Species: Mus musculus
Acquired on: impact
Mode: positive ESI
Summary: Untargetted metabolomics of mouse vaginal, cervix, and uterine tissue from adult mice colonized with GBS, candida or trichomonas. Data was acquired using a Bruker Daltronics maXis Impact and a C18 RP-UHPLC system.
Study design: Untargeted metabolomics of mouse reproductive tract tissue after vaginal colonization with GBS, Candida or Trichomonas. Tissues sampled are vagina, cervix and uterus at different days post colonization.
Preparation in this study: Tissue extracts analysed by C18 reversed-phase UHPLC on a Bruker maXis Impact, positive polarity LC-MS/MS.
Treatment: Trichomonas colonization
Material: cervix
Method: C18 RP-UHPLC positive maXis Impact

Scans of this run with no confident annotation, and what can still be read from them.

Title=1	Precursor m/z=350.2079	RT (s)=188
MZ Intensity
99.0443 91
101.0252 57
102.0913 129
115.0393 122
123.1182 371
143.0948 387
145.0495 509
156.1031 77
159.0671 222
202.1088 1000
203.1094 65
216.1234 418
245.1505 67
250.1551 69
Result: Likely formula C18H27N3O4 ([M+H]+, ion C18H28N3O4+). This scan alone may not settle the call. Estimated probability 0.74.
Chance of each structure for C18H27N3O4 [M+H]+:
6% Leu-Ala-Phe, CC(C)CC(N)C(=O)NC(C)C(=O)NC(Cc1ccccc1)C(=O)O
6% Phe-Ala-Ile, CCC(C)C(NC(=O)C(C)NC(=O)C(N)Cc1ccccc1)C(=O)O
4% Phe-Ile-Ala, CCC(C)C(NC(=O)C(N)Cc1ccccc1)C(=O)NC(C)C(=O)O
4% Ala-Phe-Leu, CC(C)CC(NC(=O)C(Cc1ccccc1)NC(=O)C(C)N)C(=O)O
4% Phe-Leu-Ala, CC(C)CC(NC(=O)C(N)Cc1ccccc1)C(=O)NC(C)C(=O)O
76% other
Peak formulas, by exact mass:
99.0443: C5H7O2+
102.0913: C5H12NO+
115.0393: C5H7O3+
123.1182: C9H15+
145.0495: C6H9O4+
156.1031: C8H14NO2+
202.1088: C9H16NO4+
216.1234: C10H18NO4+
245.1505: C11H21N2O4+
250.1551: C13H20N3O2+

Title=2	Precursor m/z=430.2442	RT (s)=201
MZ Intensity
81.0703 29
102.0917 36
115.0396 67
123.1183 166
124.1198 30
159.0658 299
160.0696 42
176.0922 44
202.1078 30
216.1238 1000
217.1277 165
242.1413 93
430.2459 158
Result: Likely COC(=O)CCC(=O)OCCN1C(C)(C)CC(OC(=O)CCC(=O)OC)CC1(C)C (C21H35NO8, [M+H]+). Estimated probability 0.78.
Chance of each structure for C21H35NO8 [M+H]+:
78% COC(=O)CCC(=O)OCCN1C(C)(C)CC(OC(=O)CCC(=O)OC)CC1(C)C
22% other
Peak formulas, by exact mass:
115.0396: C5H7O3+ (*C(=O)CCC(=O)OC)
123.1183: C9H15+
159.0658: C7H11O4+ (*CCOC(=O)CCC(=O)OC)
176.0922: C7H14NO4+
216.1238: C10H18NO4+
430.2459: C21H36NO8+ (precursor)

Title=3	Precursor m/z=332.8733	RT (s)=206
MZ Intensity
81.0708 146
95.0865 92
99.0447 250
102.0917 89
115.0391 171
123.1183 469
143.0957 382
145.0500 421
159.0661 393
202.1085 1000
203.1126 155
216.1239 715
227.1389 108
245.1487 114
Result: By mass alone: 115.0391 C5H7O3+, 99.0447 C5H7O2+, 95.0865 C7H11+, 81.0708 C6H9+. No confident formula. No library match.

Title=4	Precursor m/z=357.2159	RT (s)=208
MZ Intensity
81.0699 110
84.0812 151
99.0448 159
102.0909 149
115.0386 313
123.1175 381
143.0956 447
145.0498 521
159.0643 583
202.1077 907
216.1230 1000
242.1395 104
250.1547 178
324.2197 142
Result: Reads as magnesium adduct ion (MgC17H34N2O2Cl+). Estimated probability 0.51.

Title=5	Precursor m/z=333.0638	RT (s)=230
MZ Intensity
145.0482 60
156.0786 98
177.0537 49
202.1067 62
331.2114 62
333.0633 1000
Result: [M+Na]+ of C12H14N4O4S; best candidate, uncertain: Sulfadimethoxine, COc1cc(NS(=O)(=O)c2ccc(N)cc2)nc(OC)n1. This scan alone may not settle the call. Estimated probability 0.66.
Chance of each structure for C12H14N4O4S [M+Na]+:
66% Sulfadimethoxine, COc1cc(NS(=O)(=O)c2ccc(N)cc2)nc(OC)n1
5% Sulfadoxine, COc1ncnc(NS(=O)(=O)c2ccc(N)cc2)c1OC
3% sulphamoprine, COc1cc(OC)nc(NS(=O)(=O)c2ccc(N)cc2)n1
26% other
Peak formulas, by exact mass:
156.0786: C9H11NNa+
177.0537: C8H10NaO3+
333.0633: C12H14N4NaO4S+ (precursor)

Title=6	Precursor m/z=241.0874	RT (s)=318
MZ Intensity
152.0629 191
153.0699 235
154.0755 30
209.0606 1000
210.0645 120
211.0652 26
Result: Likely Methyl 2-benzoylbenzoate, COC(=O)c1ccccc1C(=O)c1ccccc1 (C15H12O3, [M+H]+). Class: Benzene and substituted derivatives. Estimated probability 0.78.
Chance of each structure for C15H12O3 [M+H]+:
78% Methyl 2-benzoylbenzoate, COC(=O)c1ccccc1C(=O)c1ccccc1
22% other
Peak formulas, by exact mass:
152.0629: C12H8+•
153.0699: C12H9+
209.0606: C14H9O2+

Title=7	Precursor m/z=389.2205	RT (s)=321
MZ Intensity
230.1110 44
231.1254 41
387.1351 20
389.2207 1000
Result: Best ion formula, uncertain: C21H25N8+. This scan alone may not settle the call.

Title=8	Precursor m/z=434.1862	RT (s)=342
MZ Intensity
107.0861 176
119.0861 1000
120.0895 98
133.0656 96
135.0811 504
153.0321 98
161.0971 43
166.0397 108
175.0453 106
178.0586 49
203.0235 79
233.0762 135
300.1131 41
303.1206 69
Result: By mass alone: 135.0811 C9H11O+, 119.0861 C9H11+, 107.0861 C8H11+. No confident formula. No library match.

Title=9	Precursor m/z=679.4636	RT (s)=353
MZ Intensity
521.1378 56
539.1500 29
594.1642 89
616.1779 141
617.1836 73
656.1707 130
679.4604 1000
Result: Best ion formula, uncertain: C33H68NaO12+. This ion alone may not settle the call.

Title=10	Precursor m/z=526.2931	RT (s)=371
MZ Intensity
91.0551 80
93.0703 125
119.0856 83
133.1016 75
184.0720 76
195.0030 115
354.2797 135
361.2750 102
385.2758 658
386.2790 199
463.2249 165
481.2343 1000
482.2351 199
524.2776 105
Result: Ion formula C27H45NO7P+; adduct and structure open. This scan alone may not settle the call.

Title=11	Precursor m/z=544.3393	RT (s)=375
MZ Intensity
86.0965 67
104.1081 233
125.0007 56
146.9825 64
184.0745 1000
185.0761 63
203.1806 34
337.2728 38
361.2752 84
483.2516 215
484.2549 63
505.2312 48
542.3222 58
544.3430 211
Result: Probably LPC 20:4, C28H50NO7P, as [M+H]+. Estimated probability 0.73.
Peak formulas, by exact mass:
86.0965: C5H12N+
104.1081: C5H14NO+
125.0007: C2H6O4P+
184.0745: C5H15NO4P+
361.2752: C23H37O3+
544.3430: C28H51NO7P+ (precursor)

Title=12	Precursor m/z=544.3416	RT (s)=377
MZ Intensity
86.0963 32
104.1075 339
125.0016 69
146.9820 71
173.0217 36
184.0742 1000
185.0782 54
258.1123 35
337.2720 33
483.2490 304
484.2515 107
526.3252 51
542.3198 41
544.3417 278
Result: Probably LPC 20:4, C28H50NO7P, as [M+H]+. Estimated probability 0.73.
Peak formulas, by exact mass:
104.1075: C5H14NO+
184.0742: C5H15NO4P+
544.3417: C28H51NO7P+ (precursor)

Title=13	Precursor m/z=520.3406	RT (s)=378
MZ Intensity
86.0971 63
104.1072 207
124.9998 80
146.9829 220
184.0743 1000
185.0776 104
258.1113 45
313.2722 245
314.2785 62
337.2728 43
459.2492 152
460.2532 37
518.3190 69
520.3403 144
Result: A weak lead: LPC 18:2, C26H50NO7P, [M+H]+. Estimated probability 0.54.
Peak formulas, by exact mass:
86.0971: C5H12N+
104.1072: C5H14NO+
124.9998: C2H6O4P+
184.0743: C5H15NO4P+
258.1113: C8H21NO6P+
520.3403: C26H51NO7P+ (precursor)

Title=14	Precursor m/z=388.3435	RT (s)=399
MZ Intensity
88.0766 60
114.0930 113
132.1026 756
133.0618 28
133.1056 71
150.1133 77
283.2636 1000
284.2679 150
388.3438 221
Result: [M+H]+ of C22H45NO4; probably 2-[bis(2-hydroxyethyl)amino]ethyl hexadecanoate, CCCCCCCCCCCCCCCC(=O)OCCN(CCO)CCO or a near isomer. Estimated probability 0.71.
Chance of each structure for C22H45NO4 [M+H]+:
71% 2-[bis(2-hydroxyethyl)amino]ethyl hexadecanoate, CCCCCCCCCCCCCCCC(=O)OCCN(CCO)CCO
29% other
Peak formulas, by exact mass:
88.0766: C4H10NO+
132.1026: C6H14NO2+
150.1133: C6H16NO3+
283.2636: C18H35O2+
388.3438: C22H46NO4+ (precursor)

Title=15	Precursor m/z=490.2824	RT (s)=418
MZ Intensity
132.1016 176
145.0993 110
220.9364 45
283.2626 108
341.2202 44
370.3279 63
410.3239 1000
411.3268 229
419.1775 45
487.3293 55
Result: Likely formula C22H45NO7S ([M+Na]+, ion C22H45NNaO7S+). Estimated probability 0.83.
Chance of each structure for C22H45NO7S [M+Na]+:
20% CCCCCCCCCCCCCCCC(=O)OCCN(CCO)CCOS(=O)(=O)O (in silico)
80% other
Peak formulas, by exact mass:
132.1016: C6H14NO2+
410.3239: C22H45NNaO4+

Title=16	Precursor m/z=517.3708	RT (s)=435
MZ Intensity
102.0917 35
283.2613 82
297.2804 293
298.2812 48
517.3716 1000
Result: Best ion formula, uncertain: C26H54NaO8+. This ion alone may not settle the call. Estimated probability 0.66.
Peak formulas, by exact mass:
297.2804: C19H37O2+
517.3716: C26H54NaO8+ (precursor)

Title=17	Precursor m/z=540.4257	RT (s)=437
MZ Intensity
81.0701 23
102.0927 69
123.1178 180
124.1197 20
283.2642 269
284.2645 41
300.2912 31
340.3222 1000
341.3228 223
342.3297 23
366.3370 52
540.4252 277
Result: Likely formula C31H57NO6 ([M+H]+, ion C31H58NO6+). Class: Fatty Acyls. Estimated probability 0.81.
Chance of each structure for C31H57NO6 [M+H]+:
23% CCCCCCCCCCCCCCCC(=O)OCCN1C(C)(C)CC(OC(=O)CCC(=O)O)CC1(C)C (in silico)
77% other
Peak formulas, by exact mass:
102.0927: C5H12NO+
123.1178: C9H15+
283.2642: C18H35O2+
340.3222: C21H42NO2+
366.3370: C23H44NO2+
540.4252: C31H58NO6+ (precursor)

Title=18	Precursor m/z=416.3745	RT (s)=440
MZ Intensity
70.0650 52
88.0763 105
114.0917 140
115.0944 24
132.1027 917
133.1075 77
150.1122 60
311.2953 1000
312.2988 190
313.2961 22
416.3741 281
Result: [M+H]+ of C24H49NO4; a weak lead is CCCCCCCCCCCCCCCCCC(=O)OCCN(CCO)CCO or something close to it. Class: Fatty Acyls. Estimated probability 0.63.
Chance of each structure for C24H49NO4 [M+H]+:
63% CCCCCCCCCCCCCCCCCC(=O)OCCN(CCO)CCO
37% other
Peak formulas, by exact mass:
70.0650: C4H8N+
88.0763: C4H10NO+
114.0917: C6H12NO+
132.1027: C6H14NO2+
311.2953: C20H39O2+
416.3741: C24H50NO4+ (precursor)

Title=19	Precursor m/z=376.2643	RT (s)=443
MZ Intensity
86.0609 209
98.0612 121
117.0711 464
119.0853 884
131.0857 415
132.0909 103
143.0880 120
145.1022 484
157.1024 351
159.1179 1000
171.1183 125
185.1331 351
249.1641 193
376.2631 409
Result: Likely formula C26H33NO ([M+H]+, ion C26H34NO+). Estimated probability 0.86.
Peak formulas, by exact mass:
86.0609: C4H8NO+
98.0612: C5H8NO+
117.0711: C9H9+
119.0853: C9H11+
131.0857: C10H11+
145.1022: C11H13+
157.1024: C12H13+
159.1179: C12H15+
171.1183: C13H15+
185.1331: C14H17+
249.1641: C19H21+
376.2631: C26H34NO+ (precursor)

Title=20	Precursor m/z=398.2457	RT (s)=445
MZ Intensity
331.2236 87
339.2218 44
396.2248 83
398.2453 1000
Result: Ion formula C26H33NNaO+; adduct and structure open. This ion alone may not settle the call.

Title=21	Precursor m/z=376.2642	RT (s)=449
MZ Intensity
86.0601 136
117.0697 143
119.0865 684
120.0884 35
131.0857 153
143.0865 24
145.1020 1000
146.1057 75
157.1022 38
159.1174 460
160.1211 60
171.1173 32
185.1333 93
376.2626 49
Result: Likely formula C26H33NO ([M+H]+, ion C26H34NO+). Estimated probability 0.88.
Peak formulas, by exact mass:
86.0601: C4H8NO+
117.0697: C9H9+
119.0865: C9H11+
131.0857: C10H11+
145.1020: C11H13+
159.1174: C12H15+
185.1333: C14H17+
376.2626: C26H34NO+ (precursor)

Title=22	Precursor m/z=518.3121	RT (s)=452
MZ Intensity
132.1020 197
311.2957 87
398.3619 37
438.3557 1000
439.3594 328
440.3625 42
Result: Likely formula C24H49NO7S ([M+Na]+, ion C24H49NNaO7S+). Estimated probability 0.89.
Chance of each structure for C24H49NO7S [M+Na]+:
21% CCCCCCCCCCCCCCCCCC(=O)OCCN(CCO)CCOS(=O)(=O)O (in silico)
79% other
Peak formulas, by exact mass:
132.1020: C6H14NO2+
311.2957: C20H39O2+
438.3557: C24H49NNaO4+

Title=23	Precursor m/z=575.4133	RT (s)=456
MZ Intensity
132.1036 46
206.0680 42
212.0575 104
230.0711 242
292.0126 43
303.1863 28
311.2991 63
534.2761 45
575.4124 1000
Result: Best ion formula, uncertain: C29H60NaO9+. This ion alone may not settle the call.

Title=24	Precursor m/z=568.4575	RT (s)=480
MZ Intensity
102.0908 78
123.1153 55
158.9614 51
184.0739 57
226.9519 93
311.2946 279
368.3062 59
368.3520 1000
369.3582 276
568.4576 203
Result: Best ion formula, uncertain: C33H62NO6+. This scan alone may not settle the call.

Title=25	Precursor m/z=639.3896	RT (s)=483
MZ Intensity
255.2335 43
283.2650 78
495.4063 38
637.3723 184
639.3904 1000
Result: Best ion formula, uncertain: C36H56NaO8+.

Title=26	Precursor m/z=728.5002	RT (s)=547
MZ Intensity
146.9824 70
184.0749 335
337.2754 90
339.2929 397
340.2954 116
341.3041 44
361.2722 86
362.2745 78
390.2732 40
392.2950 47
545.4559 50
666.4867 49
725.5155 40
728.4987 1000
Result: No confident formula. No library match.

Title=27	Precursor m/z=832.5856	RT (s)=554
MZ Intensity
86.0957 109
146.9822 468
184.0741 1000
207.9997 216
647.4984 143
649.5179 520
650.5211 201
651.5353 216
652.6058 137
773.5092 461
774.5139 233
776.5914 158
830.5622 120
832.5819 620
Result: Best ion formula, uncertain: C46H84NNaO8P+. Estimated probability 0.61.
Peak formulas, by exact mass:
146.9822: C2H5NaO4P+
207.9997: C3H8NNaO6P+
773.5092: C43H75NaO8P+
832.5819: C46H84NNaO8P+ (precursor)

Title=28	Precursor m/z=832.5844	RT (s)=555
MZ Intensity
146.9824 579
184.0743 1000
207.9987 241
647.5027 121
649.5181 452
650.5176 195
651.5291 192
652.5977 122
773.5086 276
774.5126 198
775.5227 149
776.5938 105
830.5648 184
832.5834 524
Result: Best ion formula, uncertain: C46H84NNaO8P+. Class: Glycerophospholipids. Estimated probability 0.61.
Peak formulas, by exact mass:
146.9824: C2H5NaO4P+
207.9987: C3H8NNaO6P+
776.5938: C44H84NNaO6P+
832.5834: C46H84NNaO8P+ (precursor)

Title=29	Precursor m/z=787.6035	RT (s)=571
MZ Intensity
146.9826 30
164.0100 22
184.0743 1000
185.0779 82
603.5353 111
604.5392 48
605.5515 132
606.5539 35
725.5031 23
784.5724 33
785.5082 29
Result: Ion formula C44H85NO8P+; adduct and structure open. What was isolated is the M+1 isotope of that ion. Estimated probability 0.97.
